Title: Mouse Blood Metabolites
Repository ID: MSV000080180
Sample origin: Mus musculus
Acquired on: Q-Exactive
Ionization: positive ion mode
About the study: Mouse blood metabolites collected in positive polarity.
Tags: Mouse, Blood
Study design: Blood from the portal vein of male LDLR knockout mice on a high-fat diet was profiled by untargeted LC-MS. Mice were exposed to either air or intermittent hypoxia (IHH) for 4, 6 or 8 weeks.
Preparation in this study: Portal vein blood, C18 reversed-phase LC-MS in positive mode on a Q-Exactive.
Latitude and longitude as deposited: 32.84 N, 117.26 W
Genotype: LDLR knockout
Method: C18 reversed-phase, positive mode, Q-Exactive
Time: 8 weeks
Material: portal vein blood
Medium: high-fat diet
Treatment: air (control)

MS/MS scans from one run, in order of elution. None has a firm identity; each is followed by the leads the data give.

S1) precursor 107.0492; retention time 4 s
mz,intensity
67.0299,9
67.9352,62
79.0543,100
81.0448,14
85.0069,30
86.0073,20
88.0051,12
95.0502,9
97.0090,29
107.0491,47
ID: The ion is C7H7O+. Much of the strong signal is not assigned to this ion.

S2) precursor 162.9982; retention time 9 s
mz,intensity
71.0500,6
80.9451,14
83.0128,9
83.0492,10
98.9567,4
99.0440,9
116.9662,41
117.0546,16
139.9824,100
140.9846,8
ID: Likely inorganic or metal-containing ion. A better scan would help confirm this. Confidence 0.78.

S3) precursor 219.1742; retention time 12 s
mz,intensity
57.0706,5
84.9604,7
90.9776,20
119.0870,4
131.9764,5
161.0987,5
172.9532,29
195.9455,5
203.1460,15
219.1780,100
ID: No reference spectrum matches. No confident formula. Small ions: 57.0706 C4H9+.

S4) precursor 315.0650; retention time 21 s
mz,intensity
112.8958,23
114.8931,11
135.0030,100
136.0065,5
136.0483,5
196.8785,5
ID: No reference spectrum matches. Candidate ion formulas, none certain: C12H15N2O6S+ (score 0.18, explains 52%). Losses from the precursor: C6H12O6 to 135.0030.

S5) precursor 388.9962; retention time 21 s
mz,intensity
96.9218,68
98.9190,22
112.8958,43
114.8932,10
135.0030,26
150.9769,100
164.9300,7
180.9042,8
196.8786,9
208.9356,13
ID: Likely inorganic or metal-containing ion. Confidence 0.80.

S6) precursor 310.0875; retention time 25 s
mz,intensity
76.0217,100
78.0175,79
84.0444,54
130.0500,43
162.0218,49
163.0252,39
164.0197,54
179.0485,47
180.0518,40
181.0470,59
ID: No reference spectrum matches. No confident formula. Small ions: 130.0500 C5H8NO3+, 84.0444 C4H6NO+. Often a marker: 84.0444 (glutamate or glutamine fragment); isomers are possible.

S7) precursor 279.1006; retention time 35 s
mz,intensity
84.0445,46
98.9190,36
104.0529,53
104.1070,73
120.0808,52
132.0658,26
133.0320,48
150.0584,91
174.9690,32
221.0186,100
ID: The ion is C10H19N2O5S+. Likely class: Carboxylic acids and derivatives. Confidence 1.00.
Assigned peaks: 84.0445 C4H6NO+ | 104.0529 C4H10NS+ | 104.1070 C5H14NO+ | 120.0808 C8H10N+ | 132.0658 C5H10NO3+ | 133.0320 C5H9O2S+ | 150.0584 C5H12NO2S+

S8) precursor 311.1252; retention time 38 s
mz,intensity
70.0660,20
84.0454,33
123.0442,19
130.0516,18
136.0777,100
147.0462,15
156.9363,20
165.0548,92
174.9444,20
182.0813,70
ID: [M+H]+ of C14H18N2O6, probably Glutamyltyrosine, NC(CCC(=O)NC(Cc1ccc(O)cc1)C(=O)O)C(=O)O. Likely class: Carboxylic acids and derivatives. Confidence 0.85.
Assigned peaks: 70.0660 C4H8N+ | 84.0454 C4H6NO+ | 123.0442 C7H7O2+ | 130.0516 C8H6N2+• | 165.0548 C9H9O3+ from *C(Cc1ccc(O)cc1)C(=O)O | 182.0813 C9H12NO3+ from *NC(Cc1ccc(O)cc1)C(=O)O
Structure candidates for C14H18N2O6 [M+H]+, most likely first: Glutamyltyrosine, NC(CCC(=O)NC(Cc1ccc(O)cc1)C(=O)O)C(=O)O: 85% | not listed: 15%

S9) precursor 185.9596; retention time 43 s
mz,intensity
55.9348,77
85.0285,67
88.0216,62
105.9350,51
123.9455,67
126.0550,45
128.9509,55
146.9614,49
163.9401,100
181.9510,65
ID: Likely inorganic or metal-containing ion. Confidence 0.80.

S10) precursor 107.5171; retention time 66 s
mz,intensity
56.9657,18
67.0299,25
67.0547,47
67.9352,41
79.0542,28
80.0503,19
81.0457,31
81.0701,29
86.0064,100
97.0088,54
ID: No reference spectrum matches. No confident formula.

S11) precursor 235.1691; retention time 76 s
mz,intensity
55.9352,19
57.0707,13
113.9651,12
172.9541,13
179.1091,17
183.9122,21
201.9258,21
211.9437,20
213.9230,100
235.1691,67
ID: Ion formula probably C15H23O2+. This spectrum alone may not be enough to confirm it. Much of the strong signal is not assigned to this ion.

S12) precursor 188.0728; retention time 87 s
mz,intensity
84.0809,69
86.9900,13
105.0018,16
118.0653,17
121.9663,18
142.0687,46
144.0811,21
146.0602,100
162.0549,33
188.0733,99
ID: C8H14NO2S+; most likely C8H13NO2S as [M+H]+. No structure assigned.

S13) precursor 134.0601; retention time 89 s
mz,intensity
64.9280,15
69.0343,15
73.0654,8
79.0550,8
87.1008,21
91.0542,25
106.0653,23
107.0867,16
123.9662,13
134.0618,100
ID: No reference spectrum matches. No confident formula. Losses from the precursor: CO to 106.0653, HNCO to 91.0542. Small ions: 106.0653 C7H8N+, 91.0542 C7H7+, 79.0550 C6H7+, 69.0343 C4H5O+. Often a marker: 91.0542 (benzyl or tropylium); isomers are possible.

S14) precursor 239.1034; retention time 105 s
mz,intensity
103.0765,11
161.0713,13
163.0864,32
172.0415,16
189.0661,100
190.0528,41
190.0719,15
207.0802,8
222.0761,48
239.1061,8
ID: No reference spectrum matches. No confident formula. Losses from the precursor: NH3 to 222.0761. Small ions: 103.0765 C5H11O2+.

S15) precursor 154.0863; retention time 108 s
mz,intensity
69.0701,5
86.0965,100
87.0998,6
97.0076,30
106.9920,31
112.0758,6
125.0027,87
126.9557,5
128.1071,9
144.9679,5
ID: Ion formula probably C8H12NO2+. Much of the strong signal is not assigned to this ion.
